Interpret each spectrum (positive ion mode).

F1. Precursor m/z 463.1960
strong (>30%): 463.196 [C22H32NaO9+ precursor]
medium (5-30%): 347.112 [C16H20NaO7+ (loss of C6H12O2)] 461.281
weak (<5%): 105.035 [C7H5O+] 233.078 [C11H14NaO4+] 243.084 245.123 261.111 348.112
Annotation: Best ion formula, uncertain: C22H32NaO9+. Estimated probability 0.50. Elutes at 5.4 min.

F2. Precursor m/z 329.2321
strong (>30%): 149.060 [C9H9O2+ (loss of C9H24O3)]
medium (5-30%): 105.036 109.101 [C8H13+] 139.110 [C9H15O+ (loss of C9H18O4)] 157.122 [C9H17O2+ (loss of C9H16O3)] 193.125 293.212 [C18H29O3+ (loss of 2 H2O)]
weak (<5%): 83.050 91.053 93.070 95.050 97.099 107.085 117.071 121.101 [C9H13+] 125.094 131.087 145.101 149.096 150.065 151.115 153.092 155.107 163.112 175.113 211.129 215.028 275.200
Annotation: A weak lead: FA 18:2;O3, C18H32O5, [M+H]+. Estimated probability 0.57. Elutes at 5.0 min.

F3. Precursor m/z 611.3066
strong (>30%): 611.306 [C29H48NaO12+ precursor]
medium (5-30%): 211.096 227.125 [C10H20NaO4+] 267.158 337.102 365.135 423.201 424.206 437.216 609.306 609.328 609.364
weak (<5%): 125.097 [C8H13O+] 149.059 151.109 [C8H16NaO+] 166.097 261.107 261.138 265.143 283.154 369.164 371.076 401.226 [C22H34NaO5+] 608.347
Annotation: Best ion formula, uncertain: C29H48NaO12+. Elutes at 5.6 min.

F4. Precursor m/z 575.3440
strong (>30%): 125.097 [C8H13O+] 189.113 [C9H17O4+] 227.129 [C12H19O4+] 261.111 [C15H17O4+] 337.107 365.136
medium (5-30%): 97.103 [C7H13+] 153.090 [C9H13O2+] 171.103 [C9H15O3+] 211.134 [C12H19O3+] 228.132 233.083 [C13H13O4+] 245.140 [C12H21O5+] 262.112 338.109 363.215 366.145 369.231 [C20H33O6+] 387.239 [C20H35O7+ (loss of C9H16O4)] 388.245 399.238 [C21H35O7+ (loss of C8H16O4)] 415.233 [C21H35O8+ (loss of C8H16O3)] 539.322 [C29H47O9+ (loss of 2 H2O)] 557.332 [C29H49O10+ (loss of H2O)] 573.319
weak (<5%): 193.125 [C12H17O2+] 246.144 335.223 [C20H31O4+]
Annotation: Best ion formula, uncertain: C29H51O11+. This scan alone may not settle the call. Estimated probability 0.65. Elutes at 5.7 min.

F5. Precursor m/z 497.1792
strong (>30%): 497.178 [C25H30NaO9+ precursor]
medium (5-30%): 233.080 381.098 [C19H18NaO7+ (loss of C6H12O2)]
weak (<5%): 105.034 [C7H5O+] 133.088 135.115 149.061 [C9H9O2+] 157.083 [C6H14NaO3+] 234.081 261.112 267.057 268.176 309.178 337.102 [C18H18NaO5+ (loss of C7H12O4)] 382.097 494.242 494.321 495.297
Annotation: C25H30NaO9+; most likely C25H30O9 as [M+Na]+. No structure assigned. Likely class: Benzene and substituted derivatives. Estimated probability 0.88. Elutes at 5.6 min.

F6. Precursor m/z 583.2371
strong (>30%): 463.196 523.216 [C24H36NaO11+ (loss of C2H4O2)] 583.237 [C26H40NaO13+ precursor]
medium (5-30%): 143.087 [C11H11+] 201.128 [C14H17O+] 202.134 223.108 [C14H16NaO+] 261.148 267.158 283.134 337.108 [C11H22NaO10+] 343.154 [C18H24NaO5+] 347.186 403.172 [C20H28NaO7+ (loss of C6H12O6)] 404.182 464.197 524.221 580.349 581.300 581.332 581.369
weak (<5%): 131.085 [C10H11+] 144.092 173.114 183.120 245.139 580.298 581.253
Annotation: Best ion formula, uncertain: C26H40NaO13+. Estimated probability 0.58. Elutes at 5.1 min.

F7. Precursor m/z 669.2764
strong (>30%): 337.105 353.100 549.233 609.251 [C28H42NaO13+ (loss of C2H4O2)] 669.274 [C30H46NaO15+ precursor]
medium (5-30%): 169.100 227.144 [C16H19O+] 287.167 [C18H23O3+] 309.148 337.210 338.109 353.191 354.107 369.170 [C20H26NaO5+] 429.189 [C22H30NaO7+] 430.194 489.211 [C24H34NaO9+ (loss of C6H12O6)] 550.236 610.257 611.264
weak (<5%): 143.087 [C11H11+] 228.145 261.104 336.219 339.119 347.187 490.214 667.427
Annotation: Best ion formula, uncertain: C30H46NaO15+. Estimated probability 0.69. Elutes at 5.3 min.

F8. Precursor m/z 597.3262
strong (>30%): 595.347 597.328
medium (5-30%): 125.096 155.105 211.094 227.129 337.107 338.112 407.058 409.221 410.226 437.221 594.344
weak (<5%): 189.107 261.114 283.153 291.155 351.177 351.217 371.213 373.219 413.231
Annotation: The ion is C29H50NaO11+. This scan alone may not settle the call. Elutes at 5.8 min.

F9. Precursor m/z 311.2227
strong (>30%): 105.034 [C7H5O+] 149.061 [C9H9O2+ (loss of C9H22O2)]
medium (5-30%): 91.059 95.088 [C7H11+] 109.105 119.088 [C9H11+ (loss of C9H20O4)] 121.104 123.081 [C8H11O+ (loss of C10H20O3)] 125.060 [C7H9O2+ (loss of C11H22O2)] 125.098 [C8H13O+ (loss of C10H18O3)] 133.103 [C10H13+ (loss of C8H18O4)] 149.096 [C10H13O+ (loss of C8H18O3)] 163.072 163.114 [C11H15O+ (loss of C7H16O3)] 177.127 [C12H17O+ (loss of C6H14O3)] 197.008 237.102 275.201 [C18H27O2+ (loss of 2 H2O)] 309.205
weak (<5%): 83.053 83.088 123.049 149.134 [C11H17+ (loss of C7H14O4)] 257.190 [C18H25O+ (loss of 3 H2O)]
Annotation: Best ion formula, uncertain: C18H31O4+. Estimated probability 0.82. Elutes at 5.2 min.

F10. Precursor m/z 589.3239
strong (>30%): 125.096 [C8H13O+] 189.112 [C9H17O4+] 213.113 [C11H17O4+] 227.129 [C12H19O4+] 383.209 [C20H31O7+] 397.224 [C21H33O7+ (loss of C8H16O5)] 401.220 [C20H33O8+ (loss of C9H16O4)] 415.234 [C21H35O8+ (loss of C8H14O4)]
medium (5-30%): 111.080 [C7H11O+] 139.078 153.093 [C9H13O2+] 157.086 [C8H13O3+] 171.103 [C9H15O3+] 175.098 [C8H15O4+] 228.131 245.137 [C12H21O5+] 337.105 365.198 [C20H29O6+] 379.218 384.213 398.225 402.223 416.241 535.292 [C29H43O9+ (loss of 3 H2O)] 553.301 [C29H45O10+ (loss of 2 H2O)] 554.304 571.315 [C29H47O11+ (loss of H2O)] 572.318
Annotation: Best ion formula, uncertain: C29H49O12+. Another ion of the same compound would help confirm this. Estimated probability 0.67. Elutes at 5.6 min.

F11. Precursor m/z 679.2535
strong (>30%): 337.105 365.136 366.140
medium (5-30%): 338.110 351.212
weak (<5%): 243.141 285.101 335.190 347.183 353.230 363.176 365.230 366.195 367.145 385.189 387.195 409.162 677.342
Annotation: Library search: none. Ranked ion formulas (unconfirmed): C40H39O10+ (score 0.19, explains 95%). Elutes at 5.1 min.

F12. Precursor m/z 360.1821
strong (>30%): 105.034 [C7H5O+] 163.076 [C10H11O2+ (loss of C10H15NO3)]
medium (5-30%): 106.039 149.060 [C9H9O2+] 164.078
weak (<5%): 145.102
Annotation: [M+NH4]+ of C20H22O5; best candidate, uncertain: Di(propylene glycol) dibenzoate, CC(COCC(C)OC(=O)c1ccccc1)OC(=O)c1ccccc1. Likely class: Benzene and substituted derivatives. Estimated probability 0.62. Elutes at 5.0 min.
Ranked candidates for C20H22O5 [M+NH4]+: Di(propylene glycol) dibenzoate, CC(COCC(C)OC(=O)c1ccccc1)OC(=O)c1ccccc1 0.62 | 2-(2-benzoyloxypropoxy)propyl benzoate, CC(COC(=O)c1ccccc1)OCC(C)OC(=O)c1ccccc1 0.14 | 2-(1-benzoyloxypropan-2-yloxy)propyl benzoate, CC(COC(=O)c1ccccc1)OC(C)COC(=O)c1ccccc1 0.06 | 3-(3-benzoyloxypropoxy)propyl benzoate, O=C(OCCCOCCCOC(=O)c1ccccc1)c1ccccc1 0.04 | other 0.14

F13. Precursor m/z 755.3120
strong (>30%): 695.291 [C32H48NaO15+ (loss of C2H4O2)] 755.310 [C34H52NaO17+ precursor]
medium (5-30%): 253.160 [C18H21O+] 313.181 575.248 [C28H40NaO11+ (loss of C6H12O6)] 635.271 636.265 696.294 697.298
weak (<5%): 143.088 169.102 195.116 211.149 [C16H19+] 227.128 254.166 314.185 335.162 373.201 395.183 409.252 441.190 445.236 455.205 [C24H32NaO7+] 515.223 [C26H36NaO9+] 516.230 576.256 637.283 753.401
Annotation: Best ion formula, uncertain: C34H52NaO17+. Estimated probability 0.67. Elutes at 5.5 min.

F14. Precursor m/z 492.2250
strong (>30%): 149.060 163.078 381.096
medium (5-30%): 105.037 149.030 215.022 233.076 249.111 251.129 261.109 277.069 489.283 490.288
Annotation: The ion is C25H34NO9+. Another ion of the same compound would help confirm this. Elutes at 5.7 min.

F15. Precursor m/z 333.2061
strong (>30%): 149.061 [C9H9O2+ (loss of C9H21NaO2)]
medium (5-30%): 105.035 [C7H5O+] 106.038 150.063
weak (<5%): 93.072 197.010 215.025 331.192 333.208 [C18H30NaO4+ precursor]
Annotation: Best ion formula, uncertain: C18H30NaO4+. Another ion of the same compound would help confirm this. Estimated probability 0.85. Elutes at 5.8 min.

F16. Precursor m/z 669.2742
strong (>30%): 609.252 [C28H42NaO13+ (loss of C2H4O2)] 669.273 [C30H46NaO15+ precursor]
medium (5-30%): 169.102 [C13H13+] 227.142 337.105 353.194 371.205 409.162 429.187 [C22H30NaO7+] 489.211 [C24H34NaO9+ (loss of C6H12O6)] 490.216 549.232 550.235 610.254 667.331
weak (<5%): 185.135 228.150 245.156 [C16H21O2+] 287.165 337.235 338.108 353.097 355.247 381.196 [C20H29O7+] 430.194 551.241 611.253 667.399
Annotation: C30H46NaO15+; most likely C30H46O15 as [M+Na]+. No structure assigned. This scan alone may not settle the call. Estimated probability 0.70. Elutes at 5.4 min.

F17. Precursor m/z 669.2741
strong (>30%): 609.254 669.274 [C30H46NaO15+ precursor]
medium (5-30%): 169.102 [C13H13+] 227.144 287.169 337.103 353.103 409.165 [C15H30NaO11+] 429.191 [C22H30NaO7+] 489.211 [C24H34NaO9+ (loss of C6H12O6)] 490.214 549.229 550.237 610.253
weak (<5%): 131.089 147.080 170.103 309.146 338.112 347.180 353.221 354.094 369.167 [C20H26NaO5+] 370.167 371.211 [C19H31O7+] 430.198 611.262 667.354
Annotation: Best ion formula, uncertain: C30H46NaO15+. Estimated probability 0.69. Elutes at 5.3 min.

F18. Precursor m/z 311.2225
strong (>30%): 105.036 149.060 [C9H9O2+ (loss of C9H22O2)]
medium (5-30%): 95.087 [C7H11+] 105.068 125.058 [C7H9O2+ (loss of C11H22O2)] 125.094 131.084 [C10H11+ (loss of C8H20O4)] 135.118 [C10H15+ (loss of C8H16O4)] 145.103 [C11H13+ (loss of C7H18O4)] 147.112 163.112 [C11H15O+ (loss of C7H16O3)] 193.126 215.025 237.103 309.203
weak (<5%): 137.059 [C8H9O2+ (loss of C10H22O2)] 137.100 239.092 311.223 [C18H31O4+ precursor]
Annotation: Best ion formula, uncertain: C18H31O4+. Estimated probability 0.82. Elutes at 5.2 min.

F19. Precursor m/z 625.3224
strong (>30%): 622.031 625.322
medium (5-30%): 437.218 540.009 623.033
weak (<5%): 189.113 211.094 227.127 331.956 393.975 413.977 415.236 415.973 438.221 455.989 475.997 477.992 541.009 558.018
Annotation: Best ion formula, uncertain: C30H50NaO12+. This scan alone may not settle the call. Some main peaks are unassigned, so the spectrum may be mixed. Elutes at 5.8 min.

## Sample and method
Organism or sample type: Homo sapiens
Mass spectrometer: maXis
Study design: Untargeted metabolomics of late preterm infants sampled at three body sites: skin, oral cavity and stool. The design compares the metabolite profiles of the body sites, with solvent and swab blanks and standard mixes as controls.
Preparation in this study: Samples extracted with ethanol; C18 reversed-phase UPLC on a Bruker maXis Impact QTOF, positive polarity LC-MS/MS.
Method: C18 RP-UPLC maXis Impact positive mode
Material: skin swab
Clinical group: healthy late preterm infant
Accession: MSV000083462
